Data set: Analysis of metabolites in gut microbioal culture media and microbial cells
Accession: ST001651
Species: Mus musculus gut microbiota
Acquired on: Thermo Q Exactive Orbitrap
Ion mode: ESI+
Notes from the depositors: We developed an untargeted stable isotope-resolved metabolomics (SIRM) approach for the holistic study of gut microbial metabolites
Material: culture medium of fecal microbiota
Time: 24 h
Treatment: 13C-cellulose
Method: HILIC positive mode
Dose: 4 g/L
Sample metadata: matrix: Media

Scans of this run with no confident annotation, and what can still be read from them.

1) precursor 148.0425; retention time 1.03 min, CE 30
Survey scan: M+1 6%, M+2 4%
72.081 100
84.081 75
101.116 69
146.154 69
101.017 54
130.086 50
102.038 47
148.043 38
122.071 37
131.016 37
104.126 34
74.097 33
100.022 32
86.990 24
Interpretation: The ion is C5H10NO2S+.

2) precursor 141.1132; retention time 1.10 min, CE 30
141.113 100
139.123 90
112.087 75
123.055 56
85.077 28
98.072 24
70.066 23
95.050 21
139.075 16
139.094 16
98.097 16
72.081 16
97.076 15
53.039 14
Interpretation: C6H13N4+; most likely C6H12N4 as [M+H]+. No structure assigned. The spectrum may be mixed.

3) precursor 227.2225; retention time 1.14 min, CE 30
99.092 100 C5H11N2+
129.139 81 C7H17N2+ (C5H10N2 lost)
128.954 75
112.112 63 C7H14N+
227.223 44 C12H27N4+ (precursor)
74.097 22 C4H12N+
186.912 20
123.081 19
72.082 16 C4H10N+
204.922 15
84.081 14 C5H10N+
210.112 13
141.000 13
70.066 12 C4H8N+
Interpretation: Best ion formula, uncertain: C12H27N4+. This ion alone may not settle the call. The spectrum may be mixed.
